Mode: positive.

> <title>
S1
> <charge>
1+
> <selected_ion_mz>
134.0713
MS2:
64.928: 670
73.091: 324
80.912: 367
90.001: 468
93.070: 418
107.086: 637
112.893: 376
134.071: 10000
Ion formula probably C7H8N3+. A better scan would help confirm this. Elutes at 8.4 min.

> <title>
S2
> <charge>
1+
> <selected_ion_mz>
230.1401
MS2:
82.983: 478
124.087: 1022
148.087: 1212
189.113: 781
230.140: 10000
Ion formula probably C12H16N5+. (p = 0.83). Elutes at 8.3 min.
Peaks:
  m/z 124.087 C6H10N3+
  m/z 148.087 C8H10N3+
  m/z 189.113 C10H13N4+
  m/z 230.140 C12H16N5+ (precursor)

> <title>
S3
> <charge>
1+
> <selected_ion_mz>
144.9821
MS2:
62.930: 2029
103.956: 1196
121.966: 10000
Likely inorganic or metal-containing ion. (p = 0.80). Elutes at 8.2 min.

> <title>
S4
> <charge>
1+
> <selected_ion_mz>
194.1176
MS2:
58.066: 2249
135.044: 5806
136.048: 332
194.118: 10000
[M]+ of C11H16NO2; best candidate, uncertain: (4-carboxyphenyl)methyl-trimethylazanium, C[N+](C)(C)Cc1ccc(C(=O)O)cc1. (p = 0.58). Elutes at 8.2 min.
Peaks:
  m/z 58.066 C3H8N+
  m/z 135.044 C8H7O2+
  m/z 194.118 C11H16NO2+ (precursor)
Ranked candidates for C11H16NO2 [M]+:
  (4-carboxyphenyl)methyl-trimethylazanium, C[N+](C)(C)Cc1ccc(C(=O)O)cc1 (58%)
  (3-carboxyphenyl)methyl-trimethylazanium, C[N+](C)(C)Cc1cccc(C(=O)O)c1 (6%)
  other (36%)

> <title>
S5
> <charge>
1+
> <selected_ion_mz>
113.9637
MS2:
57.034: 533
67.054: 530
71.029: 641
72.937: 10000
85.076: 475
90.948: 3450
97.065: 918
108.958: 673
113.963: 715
Probably not a sample metabolite as such: iron adduct ion, FeC2H4NO+. (p = 0.97). Elutes at 8.6 min.

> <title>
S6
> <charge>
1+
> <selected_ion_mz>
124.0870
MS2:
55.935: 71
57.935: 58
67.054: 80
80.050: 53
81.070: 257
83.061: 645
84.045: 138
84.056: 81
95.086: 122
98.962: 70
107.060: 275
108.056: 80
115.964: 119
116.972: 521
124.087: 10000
The ion is C6H10N3+. Elutes at 8.3 min.

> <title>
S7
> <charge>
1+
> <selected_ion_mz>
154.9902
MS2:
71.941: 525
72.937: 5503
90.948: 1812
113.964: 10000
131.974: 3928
Likely inorganic or metal-containing ion. (p = 0.80). Elutes at 8.2 min.

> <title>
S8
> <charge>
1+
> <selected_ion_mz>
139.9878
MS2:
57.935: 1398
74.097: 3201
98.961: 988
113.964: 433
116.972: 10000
Likely inorganic or metal-containing ion. (p = 0.80). Elutes at 8.2 min.

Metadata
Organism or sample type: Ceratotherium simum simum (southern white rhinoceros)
Mass spectrometer: Q Exactive
Preparation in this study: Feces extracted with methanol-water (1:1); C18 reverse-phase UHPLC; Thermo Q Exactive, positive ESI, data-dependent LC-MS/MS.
Setting: zoo
Sex: female
Method: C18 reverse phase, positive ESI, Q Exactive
Material: feces
Extract: methanol-water (1:1)
Health: healthy
Latitude and longitude as deposited: 32.88 N, 117.23 W
Title: SD Zoo - Rhino fecal samples 2019
Keywords: Rhino, fecal
MassIVE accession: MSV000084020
